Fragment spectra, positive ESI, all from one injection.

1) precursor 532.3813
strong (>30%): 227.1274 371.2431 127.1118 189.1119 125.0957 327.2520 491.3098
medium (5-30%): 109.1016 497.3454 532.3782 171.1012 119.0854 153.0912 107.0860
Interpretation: Low-mass fragments fit 153.0912 C9H13O2+, 127.1118 C8H15O+, 125.0957 C8H13O+, 119.0854 C9H11+, 109.1016 C8H13+, 107.0860 C8H11+. No formula scored well. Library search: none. Observed at 420 s.

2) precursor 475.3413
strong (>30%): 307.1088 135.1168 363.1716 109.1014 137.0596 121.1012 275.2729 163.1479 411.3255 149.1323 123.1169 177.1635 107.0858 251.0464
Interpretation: Low-mass fragments fit 163.1479 C12H19+, 149.1323 C11H17+, 135.1168 C10H15+, 123.1169 C9H15+, 109.1014 C8H13+, 107.0858 C8H11+. No formula scored well. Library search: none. Observed at 418 s.

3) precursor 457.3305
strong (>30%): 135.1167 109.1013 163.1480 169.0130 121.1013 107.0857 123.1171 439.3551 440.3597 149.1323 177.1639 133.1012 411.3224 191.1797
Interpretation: Low-mass fragments fit 163.1480 C12H19+, 149.1323 C11H17+, 135.1167 C10H15+, 133.1012 C10H13+, 123.1171 C9H15+, 109.1013 C8H13+, 107.0857 C8H11+. No formula scored well. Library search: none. Observed at 419 s.

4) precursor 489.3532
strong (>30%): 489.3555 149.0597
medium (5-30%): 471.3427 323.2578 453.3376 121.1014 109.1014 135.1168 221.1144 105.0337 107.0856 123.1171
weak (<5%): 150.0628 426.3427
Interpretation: Low-mass fragments fit 135.1168 C10H15+, 123.1171 C9H15+, 109.1014 C8H13+, 107.0856 C8H11+. No formula scored well. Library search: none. Observed at 417 s.

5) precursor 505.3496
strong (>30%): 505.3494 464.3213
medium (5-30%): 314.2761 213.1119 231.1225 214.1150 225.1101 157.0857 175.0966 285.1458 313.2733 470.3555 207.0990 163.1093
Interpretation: Low-mass fragments fit 157.0857 C8H13O3+. No formula scored well. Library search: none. Observed at 418 s.

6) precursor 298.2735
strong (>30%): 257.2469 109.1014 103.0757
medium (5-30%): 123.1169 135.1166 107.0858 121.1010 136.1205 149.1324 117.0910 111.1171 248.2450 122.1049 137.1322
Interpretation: Low-mass fragments fit 137.1322 C10H17+, 123.1169 C9H15+, 117.0910 C6H13O2+, 111.1171 C8H15+, 109.1014 C8H13+, 103.0757 C5H11O2+. No formula scored well. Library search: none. Observed at 416 s.

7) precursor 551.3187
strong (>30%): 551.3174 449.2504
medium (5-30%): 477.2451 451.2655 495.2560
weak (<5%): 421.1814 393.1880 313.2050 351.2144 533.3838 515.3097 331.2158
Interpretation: No formula scored well. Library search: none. Observed at 417 s.

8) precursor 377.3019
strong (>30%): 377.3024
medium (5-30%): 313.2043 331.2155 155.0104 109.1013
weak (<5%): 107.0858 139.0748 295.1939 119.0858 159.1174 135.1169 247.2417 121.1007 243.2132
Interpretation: Low-mass fragments fit 159.1174 C12H15+, 135.1169 C10H15+, 119.0858 C9H11+, 109.1013 C8H13+, 107.0858 C8H11+. No formula scored well. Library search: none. Observed at 420 s.

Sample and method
Organisms in the study include: Homo sapiens, Felis catus
Acquired on: qExactive
Run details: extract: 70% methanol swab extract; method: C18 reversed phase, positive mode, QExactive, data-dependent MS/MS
Project: Fermentation Festival Samples GNPS
Keywords: Fermentation
Accession: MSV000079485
